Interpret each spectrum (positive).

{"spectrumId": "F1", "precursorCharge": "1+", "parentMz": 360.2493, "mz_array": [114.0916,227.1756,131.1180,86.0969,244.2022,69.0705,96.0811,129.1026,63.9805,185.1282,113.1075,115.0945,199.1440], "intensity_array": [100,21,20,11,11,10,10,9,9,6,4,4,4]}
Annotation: Low-mass fragments fit 131.1180 C6H15N2O+, 129.1026 C6H13N2O+, 114.0916 C6H12NO+, 96.0811 C6H10N+, 86.0969 C5H12N+, 69.0705 C5H9+. It comes off at 1.5 min.

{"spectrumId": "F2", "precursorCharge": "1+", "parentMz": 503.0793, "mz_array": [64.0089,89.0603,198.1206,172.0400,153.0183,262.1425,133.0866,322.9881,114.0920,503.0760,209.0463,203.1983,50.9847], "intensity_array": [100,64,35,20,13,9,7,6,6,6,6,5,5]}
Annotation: Low-mass fragments fit 133.0866 C6H13O3+, 114.0920 C6H12NO+, 89.0603 C4H9O2+. Commonly read as 89.0603 (polyethylene glycol unit), though other structures fit. It comes off at 1.8 min.

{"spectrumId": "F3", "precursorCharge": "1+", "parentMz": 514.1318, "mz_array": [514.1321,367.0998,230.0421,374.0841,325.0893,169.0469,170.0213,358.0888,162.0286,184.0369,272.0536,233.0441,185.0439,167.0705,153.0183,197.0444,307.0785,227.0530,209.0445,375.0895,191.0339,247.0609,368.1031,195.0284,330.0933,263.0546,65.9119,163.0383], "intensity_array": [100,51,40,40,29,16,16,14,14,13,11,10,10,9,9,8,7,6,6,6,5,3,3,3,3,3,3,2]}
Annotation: Not annotated. It comes off at 1.7 min.

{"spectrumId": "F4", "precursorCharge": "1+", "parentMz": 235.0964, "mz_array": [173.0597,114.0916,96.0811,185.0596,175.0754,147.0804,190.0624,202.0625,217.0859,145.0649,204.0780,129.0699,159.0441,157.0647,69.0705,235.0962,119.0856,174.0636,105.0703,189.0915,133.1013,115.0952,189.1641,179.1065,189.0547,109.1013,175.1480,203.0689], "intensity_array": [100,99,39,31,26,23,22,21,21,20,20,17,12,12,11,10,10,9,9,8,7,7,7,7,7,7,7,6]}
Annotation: Low-mass fragments fit 133.1013 C10H13+, 129.0699 C10H9+, 119.0856 C9H11+, 114.0916 C6H12NO+, 109.1013 C8H13+, 105.0703 C8H9+, 96.0811 C6H10N+, 69.0705 C5H9+. It comes off at 1.6 min.

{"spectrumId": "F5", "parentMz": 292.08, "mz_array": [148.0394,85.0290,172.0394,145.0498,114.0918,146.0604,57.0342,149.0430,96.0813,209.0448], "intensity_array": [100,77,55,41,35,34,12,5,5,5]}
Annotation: Low-mass fragments fit 145.0498 C6H9O4+, 114.0918 C6H12NO+, 96.0813 C6H10N+, 85.0290 C4H5O2+. It comes off at 1.9 min.

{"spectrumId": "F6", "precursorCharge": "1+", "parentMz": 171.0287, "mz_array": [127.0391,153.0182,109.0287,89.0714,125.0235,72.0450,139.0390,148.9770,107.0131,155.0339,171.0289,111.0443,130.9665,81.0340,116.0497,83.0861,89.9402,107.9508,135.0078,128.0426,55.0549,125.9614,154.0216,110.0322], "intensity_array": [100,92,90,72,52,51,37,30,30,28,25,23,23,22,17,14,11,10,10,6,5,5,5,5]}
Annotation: Low-mass fragments fit 155.0339 C7H7O4+, 139.0390 C7H7O3+, 127.0391 C6H7O3+, 125.0235 C6H5O3+, 116.0497 C8H6N+, 111.0443 C6H7O2+, 109.0287 C6H5O2+, 81.0340 C5H5O+. It comes off at 1.4 min.

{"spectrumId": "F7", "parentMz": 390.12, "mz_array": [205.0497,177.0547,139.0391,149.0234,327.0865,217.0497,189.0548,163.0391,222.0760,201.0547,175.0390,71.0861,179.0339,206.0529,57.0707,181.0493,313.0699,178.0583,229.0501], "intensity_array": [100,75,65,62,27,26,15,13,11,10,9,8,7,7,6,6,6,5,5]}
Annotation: Low-mass fragments fit 139.0391 C7H7O3+, 71.0861 C5H11+. It comes off at 1.3 min.

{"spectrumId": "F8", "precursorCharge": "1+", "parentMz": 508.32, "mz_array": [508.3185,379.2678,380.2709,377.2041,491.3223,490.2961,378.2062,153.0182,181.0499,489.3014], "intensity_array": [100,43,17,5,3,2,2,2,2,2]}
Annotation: Tentative composition C24H44N4NaO6+. The selected precursor is its M+1 isotope peak. It comes off at 1.8 min.

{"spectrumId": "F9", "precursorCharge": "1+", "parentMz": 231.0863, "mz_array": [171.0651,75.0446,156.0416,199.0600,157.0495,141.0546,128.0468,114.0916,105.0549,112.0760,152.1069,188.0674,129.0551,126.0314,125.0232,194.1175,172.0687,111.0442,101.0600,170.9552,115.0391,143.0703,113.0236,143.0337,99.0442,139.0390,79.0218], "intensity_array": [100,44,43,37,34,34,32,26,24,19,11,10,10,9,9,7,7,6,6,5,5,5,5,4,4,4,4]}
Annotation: Low-mass fragments fit 152.1069 C9H14NO+, 141.0546 C7H9O3+, 129.0551 C6H9O3+, 125.0232 C6H5O3+, 112.0760 C6H10NO+, 111.0442 C6H7O2+, 105.0549 C4H9O3+, 101.0600 C5H9O2+, 75.0446 C3H7O2+. It comes off at 1.4 min.

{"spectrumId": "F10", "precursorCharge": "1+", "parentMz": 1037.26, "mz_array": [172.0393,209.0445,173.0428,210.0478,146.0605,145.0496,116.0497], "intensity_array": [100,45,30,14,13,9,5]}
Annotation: Low-mass fragments fit 145.0496 C6H9O4+, 116.0497 C8H6N+. It comes off at 1.9 min.

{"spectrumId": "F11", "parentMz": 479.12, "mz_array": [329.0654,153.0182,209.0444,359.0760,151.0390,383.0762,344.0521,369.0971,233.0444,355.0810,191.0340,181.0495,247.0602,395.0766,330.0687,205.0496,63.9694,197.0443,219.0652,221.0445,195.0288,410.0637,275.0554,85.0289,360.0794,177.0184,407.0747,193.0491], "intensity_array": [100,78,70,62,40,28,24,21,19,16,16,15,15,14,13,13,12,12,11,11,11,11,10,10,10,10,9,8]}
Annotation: Low-mass fragments fit 85.0289 C4H5O2+. It comes off at 1.8 min.

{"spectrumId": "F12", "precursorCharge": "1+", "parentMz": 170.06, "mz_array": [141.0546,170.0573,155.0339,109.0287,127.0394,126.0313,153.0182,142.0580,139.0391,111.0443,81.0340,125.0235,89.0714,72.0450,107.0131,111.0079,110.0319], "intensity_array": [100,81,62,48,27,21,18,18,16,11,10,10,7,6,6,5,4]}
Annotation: Low-mass fragments fit 89.0714 C3H9N2O+, 81.0340 C5H5O+. It comes off at 1.4 min.

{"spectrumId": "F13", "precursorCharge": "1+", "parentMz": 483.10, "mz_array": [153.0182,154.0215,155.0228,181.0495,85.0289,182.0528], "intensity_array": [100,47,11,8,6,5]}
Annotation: Low-mass fragments fit 85.0289 C4H5O2+. It comes off at 1.8 min.

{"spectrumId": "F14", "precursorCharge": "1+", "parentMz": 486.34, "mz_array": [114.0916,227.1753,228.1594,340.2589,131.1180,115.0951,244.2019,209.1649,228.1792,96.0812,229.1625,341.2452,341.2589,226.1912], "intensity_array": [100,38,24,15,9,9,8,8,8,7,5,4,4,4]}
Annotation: Low-mass fragments fit 131.1180 C6H15N2O+, 114.0916 C6H12NO+, 96.0812 C6H10N+. It comes off at 1.8 min.

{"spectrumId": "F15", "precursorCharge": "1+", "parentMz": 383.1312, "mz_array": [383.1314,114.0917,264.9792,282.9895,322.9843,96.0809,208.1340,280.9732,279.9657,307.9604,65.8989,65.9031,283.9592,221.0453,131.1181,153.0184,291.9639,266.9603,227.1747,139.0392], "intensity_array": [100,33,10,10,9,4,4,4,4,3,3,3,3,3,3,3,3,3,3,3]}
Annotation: Low-mass fragments fit 139.0392 C7H7O3+, 131.1181 C6H15N2O+, 114.0917 C6H12NO+, 96.0809 C6H10N+. It comes off at 1.4 min.

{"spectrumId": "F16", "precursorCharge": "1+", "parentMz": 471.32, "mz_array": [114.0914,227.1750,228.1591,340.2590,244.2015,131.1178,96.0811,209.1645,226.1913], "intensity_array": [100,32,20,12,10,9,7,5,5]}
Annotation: Low-mass fragments fit 131.1178 C6H15N2O+, 114.0914 C6H12NO+, 96.0811 C6H10N+. It comes off at 1.7 min.

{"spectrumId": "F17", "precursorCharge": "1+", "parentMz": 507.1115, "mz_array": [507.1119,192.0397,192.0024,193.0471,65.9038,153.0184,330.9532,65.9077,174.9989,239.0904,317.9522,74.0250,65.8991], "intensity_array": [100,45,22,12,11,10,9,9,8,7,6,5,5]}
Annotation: No confident match or formula. It comes off at 1.4 min.

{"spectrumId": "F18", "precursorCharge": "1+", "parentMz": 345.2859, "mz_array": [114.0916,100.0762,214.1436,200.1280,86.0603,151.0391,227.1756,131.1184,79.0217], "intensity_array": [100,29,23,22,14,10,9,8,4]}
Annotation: Low-mass fragments fit 131.1184 C6H15N2O+, 114.0916 C6H12NO+, 100.0762 C5H10NO+, 86.0603 C4H8NO+. It comes off at 1.5 min.

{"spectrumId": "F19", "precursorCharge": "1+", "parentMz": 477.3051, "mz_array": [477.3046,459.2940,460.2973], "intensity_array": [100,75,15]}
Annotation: No confident match or formula. It comes off at 1.8 min.

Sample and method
Organism or sample type: Euphorbiaceae
Mass spectrometer: Q-Exactive Plus
Preparation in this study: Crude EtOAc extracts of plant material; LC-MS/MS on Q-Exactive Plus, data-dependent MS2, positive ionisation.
Method: Q-Exactive Plus, ddMS2, positive mode
Material: plant crude extract
Extract: ethyl acetate
Setting: New Caledonia
Dataset: New Caledonian Euphorbiaceae part2
Repository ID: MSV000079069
